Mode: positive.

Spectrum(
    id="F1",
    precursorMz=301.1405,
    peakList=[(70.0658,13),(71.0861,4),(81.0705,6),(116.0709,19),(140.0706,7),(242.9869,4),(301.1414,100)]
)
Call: Ion formula probably C13H21N2O6+. This scan alone may not settle the call. Elutes at 943 s.
Peak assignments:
  70.0658 C4H8N+
  71.0861 C5H11+
  81.0705 C6H9+
  116.0709 C5H10NO2+
  140.0706 C7H10NO2+
  301.1414 C13H21N2O6+ precursor

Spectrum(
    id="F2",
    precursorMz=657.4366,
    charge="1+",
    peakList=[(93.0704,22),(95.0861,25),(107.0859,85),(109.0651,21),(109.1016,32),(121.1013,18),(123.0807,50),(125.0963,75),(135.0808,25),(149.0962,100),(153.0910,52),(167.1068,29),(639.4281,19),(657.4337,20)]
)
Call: Ion formula probably C39H61O8+. Elutes at 923 s.
Peak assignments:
  93.0704 C7H9+
  95.0861 C7H11+
  107.0859 C8H11+
  109.0651 C7H9O+
  109.1016 C8H13+
  121.1013 C9H13+
  123.0807 C8H11O+
  125.0963 C8H13O+
  135.0808 C9H11O+
  149.0962 C10H13O+
  153.0910 C9H13O2+
  167.1068 C10H15O2+
  639.4281 C39H59O7+ (H2O lost)
  657.4337 C39H61O8+ precursor

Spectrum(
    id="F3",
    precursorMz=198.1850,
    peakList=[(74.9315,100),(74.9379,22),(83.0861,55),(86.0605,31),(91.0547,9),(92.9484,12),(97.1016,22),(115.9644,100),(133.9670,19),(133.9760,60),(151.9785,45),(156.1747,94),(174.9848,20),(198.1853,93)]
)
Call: The ion is C12H24NO+. This scan alone may not settle the call. Some main peaks are unassigned, so the spectrum may be mixed. Elutes at 945 s.

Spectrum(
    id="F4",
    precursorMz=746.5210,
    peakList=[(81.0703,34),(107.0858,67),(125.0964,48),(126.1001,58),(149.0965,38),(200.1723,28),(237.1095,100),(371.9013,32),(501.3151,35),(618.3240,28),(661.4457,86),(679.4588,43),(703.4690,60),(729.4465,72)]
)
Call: Small ions: 149.0965 C10H13O+, 125.0964 C8H13O+, 107.0858 C8H11+, 81.0703 C6H9+. Elutes at 929 s.

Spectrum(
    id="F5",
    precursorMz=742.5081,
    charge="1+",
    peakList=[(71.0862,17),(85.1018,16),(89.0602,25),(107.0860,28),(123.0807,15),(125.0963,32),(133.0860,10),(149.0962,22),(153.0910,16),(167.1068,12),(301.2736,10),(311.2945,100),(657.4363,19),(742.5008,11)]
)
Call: Likely Nigericin, COC1CC(CC2CCC(C)C(C(C)C(=O)O)O2)OC2(OC(C)(C3CCC(C)(C4OC(C5OC(O)(CO)C(C)CC5C)CC4C)O3)CC2C)C1C or a close isomer (C40H68O11, [M+NH4]+). This scan alone may not settle the call. Elutes at 914 s.
Peak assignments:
  71.0862 C5H11+
  85.1018 C6H13+
  107.0860 C8H11+
  123.0807 C8H11O+
  125.0963 C8H13O+
  149.0962 C10H13O+
  153.0910 C9H13O2+
  167.1068 C10H15O2+
  301.2736 C18H37O3+
  311.2945 C20H39O2+
  657.4363 C39H61O8+ (CH11NO3 lost)
Candidates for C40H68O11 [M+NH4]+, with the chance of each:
  Nigericin, COC1CC(CC2CCC(C)C(C(C)C(=O)O)O2)OC2(OC(C)(C3CCC(C)(C4OC(C5OC(O)(CO)C(C)CC5C)CC4C)O3)CC2C)C1C: 0.38
  Abierixin, COC1CC(CC(O)CCC(C)C=C(C)C(=O)O)OC2(OC(C)(C3CCC(C)(C4OC(C5OC(O)(CO)C(C)CC5C)CC4C)O3)CC2C)C1C: 0.09
  CC1CC(C)C(O)(CO)OC1C1CC(C)C(C2(C)CCC(C3(C)CC(C)C4(OC(CC5CCC(C)C(C(C)C(=O)O)O5)CC(CO)C4C)O3)O2)O1: 0.03
  something else: 0.50

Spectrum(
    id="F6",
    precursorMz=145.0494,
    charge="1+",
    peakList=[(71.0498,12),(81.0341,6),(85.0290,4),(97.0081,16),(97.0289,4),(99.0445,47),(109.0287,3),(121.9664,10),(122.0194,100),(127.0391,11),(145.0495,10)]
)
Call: The ion is C6H9O4+. Some main peaks are unassigned, so the spectrum may be mixed. Elutes at 937 s.

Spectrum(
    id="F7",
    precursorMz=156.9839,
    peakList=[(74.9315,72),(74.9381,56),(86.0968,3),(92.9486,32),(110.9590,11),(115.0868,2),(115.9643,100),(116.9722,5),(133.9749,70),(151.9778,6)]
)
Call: Reads as inorganic or metal-containing ion. Elutes at 949 s.

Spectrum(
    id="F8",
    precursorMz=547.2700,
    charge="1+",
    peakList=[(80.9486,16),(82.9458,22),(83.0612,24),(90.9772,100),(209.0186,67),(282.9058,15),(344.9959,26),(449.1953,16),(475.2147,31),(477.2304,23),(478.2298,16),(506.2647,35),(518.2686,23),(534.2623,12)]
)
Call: Unknown. Elutes at 929 s.

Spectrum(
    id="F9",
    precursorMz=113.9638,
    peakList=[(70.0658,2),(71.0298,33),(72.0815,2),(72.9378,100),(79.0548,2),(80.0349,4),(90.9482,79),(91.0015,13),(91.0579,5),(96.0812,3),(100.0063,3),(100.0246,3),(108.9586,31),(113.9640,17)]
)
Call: Reads as iron adduct ion (FeC2H4NO+). Elutes at 940 s.

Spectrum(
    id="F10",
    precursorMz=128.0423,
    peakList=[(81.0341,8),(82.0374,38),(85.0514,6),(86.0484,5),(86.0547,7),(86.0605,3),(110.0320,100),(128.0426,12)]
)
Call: The ion is C6H7O3+. What was isolated is the M+1 isotope of that ion. Elutes at 942 s.

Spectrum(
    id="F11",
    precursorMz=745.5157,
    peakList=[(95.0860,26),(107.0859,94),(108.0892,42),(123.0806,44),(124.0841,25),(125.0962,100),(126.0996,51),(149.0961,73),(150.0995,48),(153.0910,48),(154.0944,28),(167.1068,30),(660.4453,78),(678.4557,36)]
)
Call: Small ions: 149.0961 C10H13O+, 125.0962 C8H13O+, 123.0806 C8H11O+, 107.0859 C8H11+, 95.0860 C7H11+. Elutes at 922 s.

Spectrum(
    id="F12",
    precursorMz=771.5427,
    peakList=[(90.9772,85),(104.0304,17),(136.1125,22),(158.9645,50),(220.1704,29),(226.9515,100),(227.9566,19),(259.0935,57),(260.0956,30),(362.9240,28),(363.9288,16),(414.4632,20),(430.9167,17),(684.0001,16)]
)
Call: Ion formula probably C42H76NO11+. What was isolated is the M+1 isotope of that ion. Elutes at 930 s.

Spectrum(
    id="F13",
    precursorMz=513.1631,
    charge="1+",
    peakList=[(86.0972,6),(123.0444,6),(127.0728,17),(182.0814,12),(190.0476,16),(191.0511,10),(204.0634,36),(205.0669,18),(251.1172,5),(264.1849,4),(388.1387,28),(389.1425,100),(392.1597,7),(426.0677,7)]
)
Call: Ion formula probably C27H26N2NaO7+. Another ion of the same compound would help confirm this. Elutes at 934 s.

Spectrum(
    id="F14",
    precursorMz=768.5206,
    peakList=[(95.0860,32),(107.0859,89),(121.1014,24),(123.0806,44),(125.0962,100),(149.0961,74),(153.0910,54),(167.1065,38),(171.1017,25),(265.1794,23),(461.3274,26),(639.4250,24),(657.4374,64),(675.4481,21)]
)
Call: Small ions: 171.1017 C9H15O3+, 149.0961 C10H13O+, 125.0962 C8H13O+, 123.0806 C8H11O+, 121.1014 C9H13+, 107.0859 C8H11+, 95.0860 C7H11+. Elutes at 921 s.

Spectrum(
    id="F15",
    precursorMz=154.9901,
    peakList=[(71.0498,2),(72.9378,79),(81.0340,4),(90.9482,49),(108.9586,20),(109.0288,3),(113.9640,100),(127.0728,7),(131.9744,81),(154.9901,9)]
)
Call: Reads as inorganic or metal-containing ion. Elutes at 939 s.

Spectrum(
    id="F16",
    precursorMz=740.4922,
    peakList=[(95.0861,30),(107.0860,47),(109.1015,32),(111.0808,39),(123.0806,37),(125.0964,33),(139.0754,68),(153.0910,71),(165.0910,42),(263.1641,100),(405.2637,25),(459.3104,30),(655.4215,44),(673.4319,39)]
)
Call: Ion C40H70NO11+, likely [M+NH4]+ of C40H66O11; structure open. Elutes at 920 s.
Peak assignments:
  95.0861 C7H11+
  107.0860 C8H11+
  109.1015 C8H13+
  111.0808 C7H11O+
  123.0806 C8H11O+
  125.0964 C8H13O+
  139.0754 C8H11O2+
  153.0910 C9H13O2+
  165.0910 C10H13O2+
  263.1641 C16H23O3+
  405.2637 C24H37O5+
  459.3104 C28H43O5+
  655.4215 C39H59O8+ (CH11NO3 lost)
  673.4319 C39H61O9+ (CH9NO2 lost)

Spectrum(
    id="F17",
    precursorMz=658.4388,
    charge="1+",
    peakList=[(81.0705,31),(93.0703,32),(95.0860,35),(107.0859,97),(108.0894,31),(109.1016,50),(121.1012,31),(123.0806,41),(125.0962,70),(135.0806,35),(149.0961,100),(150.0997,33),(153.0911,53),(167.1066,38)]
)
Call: Ion C39H61O8+, likely [M+H]+ of C39H60O8; structure open. What was isolated is the M+1 isotope of that ion. Elutes at 924 s.

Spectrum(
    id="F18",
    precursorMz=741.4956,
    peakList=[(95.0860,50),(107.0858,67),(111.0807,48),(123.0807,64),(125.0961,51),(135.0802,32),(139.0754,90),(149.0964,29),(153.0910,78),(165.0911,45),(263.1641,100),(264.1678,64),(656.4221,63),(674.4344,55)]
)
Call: Ion C40H70NO11+, likely [M+NH4]+ of C40H66O11; structure open. What was isolated is the M+1 isotope of that ion. Elutes at 920 s.

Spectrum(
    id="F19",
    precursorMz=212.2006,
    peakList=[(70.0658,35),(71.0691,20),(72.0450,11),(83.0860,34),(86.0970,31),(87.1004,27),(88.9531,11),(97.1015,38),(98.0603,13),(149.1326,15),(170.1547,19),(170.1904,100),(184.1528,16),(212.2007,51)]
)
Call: Ion C13H26NO+, likely [M+H]+ of C13H25NO; structure open. Elutes at 946 s.
Peak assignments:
  70.0658 C4H8N+
  72.0450 C3H6NO+
  83.0860 C6H11+
  86.0970 C5H12N+
  97.1015 C7H13+
  98.0603 C5H8NO+
  149.1326 C11H17+ (C2H9NO lost)
  170.1547 C10H20NO+ (C3H6 lost)
  170.1904 C11H24N+ (C2H2O lost)
  212.2007 C13H26NO+ precursor
Candidates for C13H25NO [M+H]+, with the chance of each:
  N-undec-10-enylacetamide, C=CCCCCCCCCCNC(C)=O: 0.15
  something else: 0.85

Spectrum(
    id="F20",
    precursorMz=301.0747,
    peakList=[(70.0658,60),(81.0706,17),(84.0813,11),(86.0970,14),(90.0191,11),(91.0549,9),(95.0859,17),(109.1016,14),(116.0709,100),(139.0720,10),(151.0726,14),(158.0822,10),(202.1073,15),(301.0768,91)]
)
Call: Small ions: 109.1016 C8H13+, 95.0859 C7H11+, 91.0549 C7H7+, 86.0970 C5H12N+, 84.0813 C5H10N+, 81.0706 C6H9+, 70.0658 C4H8N+. Commonly read as 70.0658 (proline immonium), though other structures fit. Elutes at 933 s.

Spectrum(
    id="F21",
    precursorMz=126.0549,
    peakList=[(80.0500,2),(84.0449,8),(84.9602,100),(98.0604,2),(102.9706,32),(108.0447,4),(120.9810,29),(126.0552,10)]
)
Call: The ion is C6H8NO2+. Some main peaks are unassigned, so the spectrum may be mixed. Elutes at 948 s.

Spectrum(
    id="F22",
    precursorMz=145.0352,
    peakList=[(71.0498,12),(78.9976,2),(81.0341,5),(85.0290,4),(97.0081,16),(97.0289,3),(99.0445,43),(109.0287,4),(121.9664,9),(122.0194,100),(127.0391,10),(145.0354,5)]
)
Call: Not annotated. Elutes at 939 s.

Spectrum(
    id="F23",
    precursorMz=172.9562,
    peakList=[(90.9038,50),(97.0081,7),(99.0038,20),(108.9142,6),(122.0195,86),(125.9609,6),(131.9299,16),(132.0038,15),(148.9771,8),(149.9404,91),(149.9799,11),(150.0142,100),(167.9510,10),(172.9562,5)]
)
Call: Reads as inorganic or metal-containing ion. This scan alone may not settle the call. Elutes at 945 s.

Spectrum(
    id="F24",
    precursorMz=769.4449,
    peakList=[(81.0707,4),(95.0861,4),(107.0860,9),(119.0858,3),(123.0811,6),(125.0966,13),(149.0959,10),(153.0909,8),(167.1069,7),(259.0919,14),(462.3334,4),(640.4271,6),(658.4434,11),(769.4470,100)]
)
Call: Small ions: 125.0966 C8H13O+, 123.0811 C8H11O+, 119.0858 C9H11+, 107.0860 C8H11+, 95.0861 C7H11+. Elutes at 927 s.

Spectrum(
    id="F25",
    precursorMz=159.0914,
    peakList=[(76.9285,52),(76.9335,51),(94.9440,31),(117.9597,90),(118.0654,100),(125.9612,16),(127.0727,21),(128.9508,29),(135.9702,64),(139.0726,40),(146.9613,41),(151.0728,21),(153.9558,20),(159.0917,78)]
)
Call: Ion formula probably C10H11N2+. Some main peaks are unassigned, so the spectrum may be mixed. Elutes at 944 s.

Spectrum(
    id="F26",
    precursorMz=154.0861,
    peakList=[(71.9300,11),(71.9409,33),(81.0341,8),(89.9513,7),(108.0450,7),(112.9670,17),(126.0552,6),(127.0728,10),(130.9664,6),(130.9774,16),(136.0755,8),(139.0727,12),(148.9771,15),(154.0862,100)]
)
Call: Ion formula probably C8H12NO2+. Elutes at 946 s.

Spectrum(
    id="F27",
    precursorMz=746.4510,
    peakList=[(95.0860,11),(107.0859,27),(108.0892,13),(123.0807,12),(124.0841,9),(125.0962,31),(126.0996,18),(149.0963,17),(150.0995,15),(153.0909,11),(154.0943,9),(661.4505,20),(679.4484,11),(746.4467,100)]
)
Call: Small ions: 149.0963 C10H13O+, 125.0962 C8H13O+, 123.0807 C8H11O+, 107.0859 C8H11+, 95.0860 C7H11+. Elutes at 921 s.

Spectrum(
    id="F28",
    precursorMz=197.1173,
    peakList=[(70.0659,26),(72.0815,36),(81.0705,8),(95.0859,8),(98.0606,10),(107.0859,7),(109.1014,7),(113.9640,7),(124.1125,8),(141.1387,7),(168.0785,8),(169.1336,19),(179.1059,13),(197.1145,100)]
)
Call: Small ions: 124.1125 C8H14N+, 109.1014 C8H13+, 107.0859 C8H11+, 95.0859 C7H11+, 81.0705 C6H9+, 72.0815 C4H10N+. Elutes at 948 s.

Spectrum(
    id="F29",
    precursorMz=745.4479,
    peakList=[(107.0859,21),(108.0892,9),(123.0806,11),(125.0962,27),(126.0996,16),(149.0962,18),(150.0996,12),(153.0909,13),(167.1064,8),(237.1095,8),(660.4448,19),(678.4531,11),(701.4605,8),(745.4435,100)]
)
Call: Losses from the precursor: CO2 to 701.4605. Small ions: 149.0962 C10H13O+, 125.0962 C8H13O+, 123.0806 C8H11O+, 107.0859 C8H11+. Elutes at 919 s.

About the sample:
Study organism: Streptomyces
Acquired on: Q Exactive
Study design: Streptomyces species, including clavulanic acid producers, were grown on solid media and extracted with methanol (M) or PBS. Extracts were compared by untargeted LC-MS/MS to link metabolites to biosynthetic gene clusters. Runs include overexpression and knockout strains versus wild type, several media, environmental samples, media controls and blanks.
Extract: methanol
Study: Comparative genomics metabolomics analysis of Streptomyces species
